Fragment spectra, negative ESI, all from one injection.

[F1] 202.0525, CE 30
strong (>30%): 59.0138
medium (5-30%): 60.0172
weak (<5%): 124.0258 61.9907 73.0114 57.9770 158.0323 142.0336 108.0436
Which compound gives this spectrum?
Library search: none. Formula candidates: C8H12NO3S- 0.89; C11H8NO3- 0.09. The first would be C8H13NO3S as [M-H]-. Small ions: 59.0138 C2H3O2-. tR 3.1 min.

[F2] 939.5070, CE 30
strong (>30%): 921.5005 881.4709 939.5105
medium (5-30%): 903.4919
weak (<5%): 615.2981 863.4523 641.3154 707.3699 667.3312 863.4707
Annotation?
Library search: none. No confident formula. Losses from the precursor: H2O to 921.5005, 2 H2O to 903.4919. tR 3.1 min.

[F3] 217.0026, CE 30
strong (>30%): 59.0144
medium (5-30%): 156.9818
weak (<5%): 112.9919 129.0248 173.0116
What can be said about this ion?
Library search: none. Formula candidates: C5H5N4O4S- 0.56; C4H11O6P2- 0.42. The first would be C5H6N4O4S as [M-H]-. Small ions: 59.0144 C2H3O2-. tR 3.1 min.

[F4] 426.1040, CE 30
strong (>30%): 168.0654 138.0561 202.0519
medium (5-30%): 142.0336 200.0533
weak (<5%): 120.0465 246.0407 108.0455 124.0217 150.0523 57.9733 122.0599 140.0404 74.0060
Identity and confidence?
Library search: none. Formula candidates: C15H24NO11S- 0.59. The first would be C15H25NO11S as [M-H]-. Under C15H24NO11S-: assigned ions: 246.0407 C12H8NO5-, 200.0533 C12H10NS-, 168.0654 C8H10NO3-, 138.0561 C7H8NO2-, 120.0465 C7H6NO-. tR 3.1 min.

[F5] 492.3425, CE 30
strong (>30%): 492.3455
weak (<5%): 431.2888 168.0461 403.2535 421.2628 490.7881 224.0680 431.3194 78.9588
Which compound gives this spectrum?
Tentative composition C25H51NO6P-. A better scan would help confirm this. tR 3.1 min.
Peaks:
  78.9588 O3P-
  224.0680 C7H15NO5P-
  431.2888 C23H44O5P- (loss of C2H7NO)
  492.3455 precursor

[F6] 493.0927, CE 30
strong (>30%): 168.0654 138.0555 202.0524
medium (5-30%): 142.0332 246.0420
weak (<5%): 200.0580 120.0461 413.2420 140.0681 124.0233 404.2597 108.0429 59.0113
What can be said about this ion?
Tentative composition C18H25N2O10S2-. tR 3.1 min.
Peaks:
  120.0461 C7H6NO-
  138.0555 C7H8NO2-
  142.0332 C6H8NOS-
  168.0654 C8H10NO3-

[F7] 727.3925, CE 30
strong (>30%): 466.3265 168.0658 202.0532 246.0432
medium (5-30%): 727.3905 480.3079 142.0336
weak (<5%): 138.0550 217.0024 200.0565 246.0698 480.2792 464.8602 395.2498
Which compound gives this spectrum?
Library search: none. No confident formula. tR 3.1 min.

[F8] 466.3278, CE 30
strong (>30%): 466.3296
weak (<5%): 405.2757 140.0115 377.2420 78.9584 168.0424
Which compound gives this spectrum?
A weak lead: LPE O-18:0, C23H50NO6P, [M-H]-. tR 3.2 min.
Peaks:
  78.9584 O3P-
  140.0115 C2H7NO4P-
  168.0424 C4H11NO4P-
  377.2420 C19H38O5P- (loss of C4H11NO)
  405.2757 C21H42O5P- (loss of C2H7NO)
  466.3296 precursor

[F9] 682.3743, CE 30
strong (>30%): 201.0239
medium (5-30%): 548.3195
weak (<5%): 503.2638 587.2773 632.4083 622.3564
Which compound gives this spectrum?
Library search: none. Formula candidates: C42H52NO7- 0.21. tR 3.2 min.

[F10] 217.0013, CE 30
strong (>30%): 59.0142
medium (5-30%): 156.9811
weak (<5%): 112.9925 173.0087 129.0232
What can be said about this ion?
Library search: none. Formula candidates: C6H6N2O5P- 0.29; C4H11O6P2- 0.14. Losses from the precursor: C2H4O2 to 156.9811. Small ions: 59.0142 C2H3O2-. tR 3.2 min.

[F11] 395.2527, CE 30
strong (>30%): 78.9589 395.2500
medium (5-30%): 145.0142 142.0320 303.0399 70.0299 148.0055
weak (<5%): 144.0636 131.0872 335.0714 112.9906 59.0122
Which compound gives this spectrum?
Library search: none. Formula candidates: C19H40O6P- 0.32. Small ions: 70.0299 C3H4NO-. tR 3.2 min.

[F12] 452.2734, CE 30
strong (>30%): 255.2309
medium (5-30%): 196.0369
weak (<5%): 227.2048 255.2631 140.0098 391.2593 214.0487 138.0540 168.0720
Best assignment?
Likely the lipid LPE 16:0 (C21H44NO7P, [M-H]-). tR 3.2 min.
Peaks:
  196.0369 C5H11NO5P-
  255.2309 C16H31O2- (loss of C5H12NO5P)

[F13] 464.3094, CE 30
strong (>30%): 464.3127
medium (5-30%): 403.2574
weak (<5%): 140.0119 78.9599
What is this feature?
Likely the lipid LPE O-18:1 (C23H48NO6P, [M-H]-). tR 3.2 min.
Peaks:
  78.9599 O3P-
  140.0119 C2H7NO4P-
  403.2574 C21H40O5P- (loss of C2H7NO)
  464.3127 precursor

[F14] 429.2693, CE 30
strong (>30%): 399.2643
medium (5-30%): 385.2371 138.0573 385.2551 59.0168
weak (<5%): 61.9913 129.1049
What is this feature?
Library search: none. Formula candidates: C20H37N4O6- 0.09; C18H42N2O7P- 0.09. tR 3.2 min.

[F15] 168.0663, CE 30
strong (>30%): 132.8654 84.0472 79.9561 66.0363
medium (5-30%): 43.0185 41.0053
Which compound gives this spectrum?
Likely formula C8H11NO3 ([M-H]-, ion C8H10NO3-). A better scan would help confirm this. tR 3.2 min.
Peaks:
  43.0185 C2H3O- (loss of C6H7NO2)
  66.0363 C4H4N- (loss of C4H6O3)
  84.0472 C4H6NO- (loss of C4H4O2)
Candidates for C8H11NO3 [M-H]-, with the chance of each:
  0.07 6-Acetyl-2,3-dihydro-2-(hydroxymethyl)-4(1H)-pyridinone, CC(=O)C1=CC(=O)CC(CO)N1
  0.04 CCc1c(O)cc(C)n(O)c1=O (in silico)
  0.04 MR93B, CC(O)C(=Cc1cocn1)CO
  0.03 1-[5-(hydroxyiminomethyl)furan-2-yl]propan-1-ol, CCC(O)c1ccc(C=NO)o1
  0.82 other

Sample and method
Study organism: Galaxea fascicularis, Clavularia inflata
Instrument: ABI Sciex 6600 TripleTOF
Treatment: heat stress (33 °C)
Method: HILIC, negative mode
Time: 72 h
Material: whole coral holobiont
Sample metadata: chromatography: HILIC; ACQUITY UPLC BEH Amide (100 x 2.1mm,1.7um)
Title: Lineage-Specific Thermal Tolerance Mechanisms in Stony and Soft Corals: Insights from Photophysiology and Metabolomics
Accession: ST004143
